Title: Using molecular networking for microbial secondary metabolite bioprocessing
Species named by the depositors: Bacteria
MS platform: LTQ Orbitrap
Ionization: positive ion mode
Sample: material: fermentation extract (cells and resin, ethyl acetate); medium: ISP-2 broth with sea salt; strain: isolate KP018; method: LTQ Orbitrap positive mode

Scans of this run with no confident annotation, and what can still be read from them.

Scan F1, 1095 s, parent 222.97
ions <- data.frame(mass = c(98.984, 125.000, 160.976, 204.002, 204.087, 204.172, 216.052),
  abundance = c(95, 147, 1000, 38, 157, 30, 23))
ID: Probably not a sample metabolite as such: calcium adduct ion, CaC8H6NO2Cl+. (p = 0.63)

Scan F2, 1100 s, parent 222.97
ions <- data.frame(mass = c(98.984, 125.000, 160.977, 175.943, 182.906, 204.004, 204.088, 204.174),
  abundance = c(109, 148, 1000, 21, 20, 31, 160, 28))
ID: Probably not a sample metabolite as such: calcium adduct ion, CaC8H6NO2Cl+. (p = 0.63)

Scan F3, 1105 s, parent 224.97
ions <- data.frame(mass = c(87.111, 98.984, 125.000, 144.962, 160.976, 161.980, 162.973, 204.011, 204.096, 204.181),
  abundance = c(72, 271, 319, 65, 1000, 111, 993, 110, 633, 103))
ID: Likely inorganic or metal-containing ion. (p = 0.80)

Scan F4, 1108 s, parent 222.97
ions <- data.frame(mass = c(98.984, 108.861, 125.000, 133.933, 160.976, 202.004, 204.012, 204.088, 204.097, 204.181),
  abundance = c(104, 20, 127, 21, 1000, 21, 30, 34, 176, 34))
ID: Probably not a sample metabolite as such: calcium adduct ion, CaC8H6NO2Cl+. (p = 0.63)

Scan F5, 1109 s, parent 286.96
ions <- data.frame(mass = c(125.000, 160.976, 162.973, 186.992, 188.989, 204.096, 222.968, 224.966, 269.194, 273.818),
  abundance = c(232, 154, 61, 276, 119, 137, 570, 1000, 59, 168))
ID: Likely inorganic or metal-containing ion. (p = 0.80)

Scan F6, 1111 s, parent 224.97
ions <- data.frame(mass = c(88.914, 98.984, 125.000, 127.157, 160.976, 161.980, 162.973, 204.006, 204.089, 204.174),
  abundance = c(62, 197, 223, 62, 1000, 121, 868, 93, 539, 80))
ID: Likely inorganic or metal-containing ion. (p = 0.80)

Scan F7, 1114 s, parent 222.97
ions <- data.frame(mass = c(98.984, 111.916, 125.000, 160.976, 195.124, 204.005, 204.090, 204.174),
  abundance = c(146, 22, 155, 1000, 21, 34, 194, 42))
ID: Probably not a sample metabolite as such: calcium adduct ion, CaC8H6NO2Cl+. (p = 0.63)

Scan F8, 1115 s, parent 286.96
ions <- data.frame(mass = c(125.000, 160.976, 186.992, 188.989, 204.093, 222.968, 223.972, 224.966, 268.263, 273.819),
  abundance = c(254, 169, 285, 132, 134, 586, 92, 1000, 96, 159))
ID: Likely inorganic or metal-containing ion. (p = 0.80)

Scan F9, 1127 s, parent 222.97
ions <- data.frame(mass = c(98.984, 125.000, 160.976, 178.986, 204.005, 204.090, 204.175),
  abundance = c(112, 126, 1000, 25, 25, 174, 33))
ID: Probably not a sample metabolite as such: calcium adduct ion, CaC8H6NO2Cl+. (p = 0.63)

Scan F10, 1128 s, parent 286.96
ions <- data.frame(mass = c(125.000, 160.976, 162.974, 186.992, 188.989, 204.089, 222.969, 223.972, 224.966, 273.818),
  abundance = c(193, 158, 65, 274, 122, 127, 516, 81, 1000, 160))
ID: Likely inorganic or metal-containing ion. (p = 0.80)

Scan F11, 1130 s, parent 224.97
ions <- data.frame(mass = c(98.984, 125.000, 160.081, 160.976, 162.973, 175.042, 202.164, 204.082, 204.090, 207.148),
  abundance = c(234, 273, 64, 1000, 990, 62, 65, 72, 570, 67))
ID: Likely inorganic or metal-containing ion. A better scan would help confirm this. (p = 0.78)

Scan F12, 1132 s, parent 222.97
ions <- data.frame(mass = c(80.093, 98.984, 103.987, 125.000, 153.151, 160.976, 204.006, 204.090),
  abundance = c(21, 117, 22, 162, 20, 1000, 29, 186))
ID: Probably not a sample metabolite as such: calcium adduct ion, CaC8H6NO2Cl+. (p = 0.63)

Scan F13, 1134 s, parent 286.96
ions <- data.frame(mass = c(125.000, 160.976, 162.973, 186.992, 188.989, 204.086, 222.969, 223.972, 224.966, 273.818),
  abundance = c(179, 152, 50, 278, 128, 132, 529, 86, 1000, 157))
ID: Likely inorganic or metal-containing ion. (p = 0.80)

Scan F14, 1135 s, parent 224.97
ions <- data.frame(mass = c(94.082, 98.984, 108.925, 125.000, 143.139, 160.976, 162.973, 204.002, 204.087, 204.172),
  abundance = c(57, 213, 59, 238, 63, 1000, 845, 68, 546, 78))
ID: Likely inorganic or metal-containing ion. (p = 0.80)

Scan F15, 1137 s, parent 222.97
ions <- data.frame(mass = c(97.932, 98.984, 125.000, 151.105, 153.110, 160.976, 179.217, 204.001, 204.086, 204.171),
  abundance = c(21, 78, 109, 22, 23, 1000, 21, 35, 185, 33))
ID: Probably not a sample metabolite as such: calcium adduct ion, CaC8H6NO2Cl+. (p = 0.63)

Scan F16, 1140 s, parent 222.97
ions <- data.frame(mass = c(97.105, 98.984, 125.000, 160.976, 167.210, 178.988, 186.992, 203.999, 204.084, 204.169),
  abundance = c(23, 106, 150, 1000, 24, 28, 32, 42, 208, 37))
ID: Probably not a sample metabolite as such: calcium adduct ion, CaC8H6NO2Cl+. (p = 0.63)

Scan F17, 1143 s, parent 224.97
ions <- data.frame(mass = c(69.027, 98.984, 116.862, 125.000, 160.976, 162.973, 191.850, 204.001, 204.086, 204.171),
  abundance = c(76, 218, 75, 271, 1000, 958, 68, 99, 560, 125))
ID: Likely inorganic or metal-containing ion. (p = 0.80)

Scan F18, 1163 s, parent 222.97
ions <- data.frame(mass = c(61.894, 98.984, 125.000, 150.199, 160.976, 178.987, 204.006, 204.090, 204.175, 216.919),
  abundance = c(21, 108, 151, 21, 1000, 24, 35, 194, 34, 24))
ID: Probably not a sample metabolite as such: calcium adduct ion, CaC8H6NO2Cl+. (p = 0.63)

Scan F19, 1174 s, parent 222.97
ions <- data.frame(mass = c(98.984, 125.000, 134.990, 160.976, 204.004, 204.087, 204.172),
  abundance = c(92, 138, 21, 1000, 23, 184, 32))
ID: Probably not a sample metabolite as such: calcium adduct ion, CaC8H6NO2Cl+. (p = 0.63)

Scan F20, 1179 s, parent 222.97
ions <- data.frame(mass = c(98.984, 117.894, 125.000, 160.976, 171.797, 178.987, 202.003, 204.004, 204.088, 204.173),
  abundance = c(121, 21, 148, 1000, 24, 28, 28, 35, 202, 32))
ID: Probably not a sample metabolite as such: calcium adduct ion, CaC8H6NO2Cl+. (p = 0.63)

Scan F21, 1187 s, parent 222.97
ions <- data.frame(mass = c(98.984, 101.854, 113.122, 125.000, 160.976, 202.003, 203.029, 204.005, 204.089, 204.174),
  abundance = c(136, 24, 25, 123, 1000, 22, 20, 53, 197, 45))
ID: Probably not a sample metabolite as such: calcium adduct ion, CaC8H6NO2Cl+. (p = 0.63)

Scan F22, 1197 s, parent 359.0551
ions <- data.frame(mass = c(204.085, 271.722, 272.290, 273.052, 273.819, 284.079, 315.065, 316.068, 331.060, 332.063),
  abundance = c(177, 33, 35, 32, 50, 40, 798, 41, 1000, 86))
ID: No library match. Formula: undetermined.

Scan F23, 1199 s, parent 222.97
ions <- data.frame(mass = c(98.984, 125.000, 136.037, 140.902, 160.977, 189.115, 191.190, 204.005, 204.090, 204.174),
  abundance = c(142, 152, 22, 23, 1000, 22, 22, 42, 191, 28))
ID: Probably not a sample metabolite as such: calcium adduct ion, CaC8H6NO2Cl+. (p = 0.63)

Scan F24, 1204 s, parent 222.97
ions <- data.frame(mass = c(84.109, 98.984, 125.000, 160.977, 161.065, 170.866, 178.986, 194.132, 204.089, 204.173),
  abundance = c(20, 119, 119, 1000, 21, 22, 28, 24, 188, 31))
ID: Probably not a sample metabolite as such: calcium adduct ion, CaC8H6NO2Cl+. (p = 0.63)

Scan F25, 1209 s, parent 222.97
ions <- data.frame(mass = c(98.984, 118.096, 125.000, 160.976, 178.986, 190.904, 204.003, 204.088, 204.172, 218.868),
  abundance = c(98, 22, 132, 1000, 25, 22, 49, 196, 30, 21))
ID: Probably not a sample metabolite as such: calcium adduct ion, CaC8H6NO2Cl+. (p = 0.63)

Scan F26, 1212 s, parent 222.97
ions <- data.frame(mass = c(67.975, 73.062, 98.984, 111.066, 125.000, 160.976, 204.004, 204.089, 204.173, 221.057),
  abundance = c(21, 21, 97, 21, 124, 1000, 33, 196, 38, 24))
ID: Probably not a sample metabolite as such: calcium adduct ion, CaC8H6NO2Cl+. (p = 0.63)

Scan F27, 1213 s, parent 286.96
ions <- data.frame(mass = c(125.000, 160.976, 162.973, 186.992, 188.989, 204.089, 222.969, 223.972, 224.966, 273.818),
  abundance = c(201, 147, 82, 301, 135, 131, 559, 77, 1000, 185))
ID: Likely inorganic or metal-containing ion. (p = 0.80)

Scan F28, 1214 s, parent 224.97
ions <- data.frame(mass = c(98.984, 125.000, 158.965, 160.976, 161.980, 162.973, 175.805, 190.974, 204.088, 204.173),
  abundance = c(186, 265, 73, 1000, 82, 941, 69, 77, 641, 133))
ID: Likely inorganic or metal-containing ion. (p = 0.80)

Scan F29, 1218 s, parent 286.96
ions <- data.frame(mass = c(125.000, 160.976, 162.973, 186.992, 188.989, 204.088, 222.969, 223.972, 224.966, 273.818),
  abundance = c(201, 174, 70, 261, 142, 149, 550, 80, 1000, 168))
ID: Likely inorganic or metal-containing ion. (p = 0.80)

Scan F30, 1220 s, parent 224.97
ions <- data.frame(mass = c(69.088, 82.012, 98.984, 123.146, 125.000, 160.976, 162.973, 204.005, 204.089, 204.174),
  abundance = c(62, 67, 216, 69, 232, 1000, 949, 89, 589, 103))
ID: Likely inorganic or metal-containing ion. (p = 0.80)
